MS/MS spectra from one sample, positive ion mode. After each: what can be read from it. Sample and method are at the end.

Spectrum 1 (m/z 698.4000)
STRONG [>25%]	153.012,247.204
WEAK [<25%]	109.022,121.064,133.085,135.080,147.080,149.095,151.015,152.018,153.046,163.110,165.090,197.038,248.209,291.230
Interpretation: Small ions: 133.085 C6H13O3+, 121.064 C8H9O+. Eluted at 16.7 min.

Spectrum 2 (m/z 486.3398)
STRONG [>25%]	121.064 [C8H9O+],133.085,165.090 [C10H13O2+],209.116 [C12H17O3+],247.204 [C17H27O+],291.231 [C19H31O2+],315.179 [C16H27O6+],333.238,415.316,416.319
WEAK [<25%]	147.080 [C10H11O+],149.095,177.111,227.127 [C12H19O4+],271.153 [C14H23O5+],311.199,334.241,441.319 [C25H45O6+]
Interpretation: Ion C26H48NO7+, likely [M+NH4]+ of C26H44O7; structure open. Confidence 0.86. Eluted at 16.8 min.
Chance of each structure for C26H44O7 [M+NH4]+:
- CCCCCCCCCc1ccc(OCCOCCOCCOCCOCCC(=O)O)cc1 48%
- something else 52%

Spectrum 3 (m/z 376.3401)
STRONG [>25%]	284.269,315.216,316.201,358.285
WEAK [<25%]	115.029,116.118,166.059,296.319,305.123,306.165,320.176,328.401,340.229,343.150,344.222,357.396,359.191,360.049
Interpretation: Composition C21H46NO4+; not identified further. This scan alone may not settle the call. Eluted at 16.8 min.

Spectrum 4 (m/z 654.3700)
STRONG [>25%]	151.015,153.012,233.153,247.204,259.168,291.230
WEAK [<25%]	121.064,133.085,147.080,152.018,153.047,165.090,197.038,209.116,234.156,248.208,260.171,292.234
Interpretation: Small ions: 133.085 C6H13O3+, 121.064 C8H9O+. Eluted at 17.1 min.

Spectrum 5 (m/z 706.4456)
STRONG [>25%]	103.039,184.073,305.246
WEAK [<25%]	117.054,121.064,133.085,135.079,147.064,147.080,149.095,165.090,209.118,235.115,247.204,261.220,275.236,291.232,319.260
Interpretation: Small ions: 133.085 C6H13O3+, 121.064 C8H9O+, 117.054 C5H9O3+, 103.039 C4H7O3+. Possible markers: 133.085 (polyethylene glycol unit). Eluted at 17.1 min.

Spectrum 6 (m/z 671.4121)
STRONG [>25%]	219.173 [C15H23O+],237.111 [C13H17O4+],293.173 [C17H25O4+],379.246 [C22H35O5+],615.349 [C35H51O9+],671.411 [C39H59O9+ (precursor)]
WEAK [<25%]	209.116 [C12H17O3+],221.116 [C13H17O3+],259.168 [C17H23O2+],265.178 [C16H25O3+],323.184 [C18H27O5+],411.236 [C22H35O7+],453.246 [C24H37O8+],559.291,633.337,635.338,654.900,655.903
Interpretation: Best ion formula, uncertain: C39H59O9+. Confidence 0.61. Eluted at 17.2 min.
Chance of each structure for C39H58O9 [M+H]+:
- CC(C)(C)c1cc(CCC(=O)OCC(CO)(CO)COC(=O)C(=O)Cc2cc(C(C)(C)C)c(O)c(C(C)(C)C)c2)cc(C(C)(C)C)c1O (in silico) 13%
- something else 87%

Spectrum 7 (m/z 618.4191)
STRONG [>25%]	103.039 [C4H7O3+],117.054 [C5H9O3+],121.064 [C8H9O+],247.204 [C17H27O+],291.230 [C19H31O2+]
WEAK [<25%]	117.090 [C6H13O2+],133.085 [C6H13O3+],135.080 [C9H11O+],147.080 [C10H11O+],149.095 [C10H13O+],161.080 [C7H13O4+],163.111 [C11H15O+],165.090 [C10H13O2+],209.117,261.220 [C18H29O+],275.235,305.246 [C20H33O2+],618.418 [C32H60NO10+ (precursor)]
Interpretation: Tentatively CCCCCCCCCc1ccc(OCCOCCOCCOCCOCCOCCOCCOCC(=O)OC)cc1 or a related isomer (C32H56O10, [M+NH4]+). Confidence 0.52. Eluted at 17.2 min.
Chance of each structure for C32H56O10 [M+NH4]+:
- CCCCCCCCCc1ccc(OCCOCCOCCOCCOCCOCCOCCOCC(=O)OC)cc1 35%
- CCCCCCCCCc1ccc(OCCOCCOCCOCCOCCOCCOCCOCCC(=O)O)cc1 23%
- something else 42%

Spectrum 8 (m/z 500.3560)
STRONG [>25%]	121.064 [C8H9O+],133.085,165.090 [C10H13O2+],247.204 [C17H27O+],271.152 [C14H23O5+],291.230 [C19H31O2+]
WEAK [<25%]	131.069 [C6H11O3+],135.080 [C9H11O+],147.080 [C10H11O+],149.096,177.113,183.101 [C10H15O3+],209.116 [C12H17O3+],227.128 [C12H19O4+],261.218,270.278 [C17H36NO+],315.175,359.254
Interpretation: Tentatively CCCCCCCCCc1ccc(OCCOCCOCCOCCOCCC(=O)OC)cc1 or a related isomer (C27H46O7, [M+NH4]+). Confidence 0.52. Eluted at 17.3 min.
Chance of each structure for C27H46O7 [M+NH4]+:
- CCCCCCCCCc1ccc(OCCOCCOCCOCCOCCC(=O)OC)cc1 41%
- CCCCCCCCCc1ccc(OCCOCCOCCOCCOCCCC(=O)O)cc1 4%
- something else 55%

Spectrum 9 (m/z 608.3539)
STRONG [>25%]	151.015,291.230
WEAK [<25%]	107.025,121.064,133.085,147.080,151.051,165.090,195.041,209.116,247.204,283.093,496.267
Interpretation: Candidate ion formulas, none certain: C29H55NO10P+ (score 0.47, explains 100%). Small ions: 121.064 C8H9O+. Eluted at 17.3 min.

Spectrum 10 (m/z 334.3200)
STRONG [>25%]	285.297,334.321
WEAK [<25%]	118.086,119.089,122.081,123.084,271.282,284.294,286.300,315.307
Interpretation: Small ions: 122.081 C4H12NO3+, 118.086 C5H12NO2+. Eluted at 17.3 min.

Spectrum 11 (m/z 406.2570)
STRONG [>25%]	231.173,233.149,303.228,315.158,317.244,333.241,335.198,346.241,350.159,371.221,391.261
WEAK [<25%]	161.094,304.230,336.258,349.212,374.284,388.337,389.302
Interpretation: Best ion formula, uncertain: C23H36NO5+. Eluted at 17.7 min.

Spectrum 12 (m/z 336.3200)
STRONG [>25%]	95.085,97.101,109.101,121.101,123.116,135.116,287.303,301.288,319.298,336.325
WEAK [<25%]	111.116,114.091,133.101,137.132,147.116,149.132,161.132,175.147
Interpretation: Small ions: 135.116 C10H15+, 133.101 C10H13+, 123.116 C9H15+, 121.101 C9H13+, 114.091 C6H12NO+, 111.116 C8H15+, 109.101 C8H13+, 97.101 C7H13+, 95.085 C7H11+. Eluted at 17.7 min.

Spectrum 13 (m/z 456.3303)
STRONG [>25%]	121.064 [C8H9O+],165.090 [C10H13O2+],227.127 [C12H19O4+],270.278 [C17H36NO+],288.288 [C17H38NO2+],303.228,385.306,386.308
WEAK [<25%]	123.080 [C8H11O+],123.116 [C9H15+],133.085,151.075 [C9H11O2+],169.085 [C9H13O3+],233.150,247.204 [C17H27O+],291.231 [C19H31O2+],304.231,382.219
Interpretation: Best ion formula, uncertain: C25H46NO6+. The call may need more than this one scan. Confidence 0.59. Eluted at 17.8 min.

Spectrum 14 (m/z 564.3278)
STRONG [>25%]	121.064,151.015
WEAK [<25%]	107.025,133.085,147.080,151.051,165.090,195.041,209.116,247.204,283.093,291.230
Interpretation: Candidate ion formulas, none certain: C27H51NO9P+ (score 0.44, explains 100%). Small ions: 121.064 C8H9O+. Eluted at 17.8 min.

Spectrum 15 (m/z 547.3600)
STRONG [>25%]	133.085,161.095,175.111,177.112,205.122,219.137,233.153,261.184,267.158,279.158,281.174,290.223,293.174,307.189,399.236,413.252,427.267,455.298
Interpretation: Candidate ion formulas, none certain: C32H51O7+ (score 0.89, explains 100%). Assuming C32H51O7+: assigned ions: 455.298 C25H43O7+, 427.267 C23H39O7+, 413.252 C22H37O7+, 399.236 C21H35O7+, 307.189 C18H27O4+, 293.174 C17H25O4+, 281.174 C16H25O4+, 279.158 C16H23O4+, 267.158 C15H23O4+, 261.184 C17H25O2+, 233.153 C15H21O2+, 219.137 C14H19O2+, 205.122 C13H17O2+, 175.111 C12H15O+, 161.095 C11H13O+. Eluted at 18.0 min.

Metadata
Organism: Homo sapiens
Mass spectrometer: LTQ Orbitrap Velos
Preparation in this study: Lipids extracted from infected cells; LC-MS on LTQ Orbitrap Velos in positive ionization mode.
Material: cells
Time: 24 h post-infection
Treatment: icSARS-CoV infection
Method: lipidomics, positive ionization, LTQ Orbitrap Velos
Dose: MOI 5
Strain: 2B4
Study: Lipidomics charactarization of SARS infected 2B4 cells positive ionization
Tags: proteomics
Accession: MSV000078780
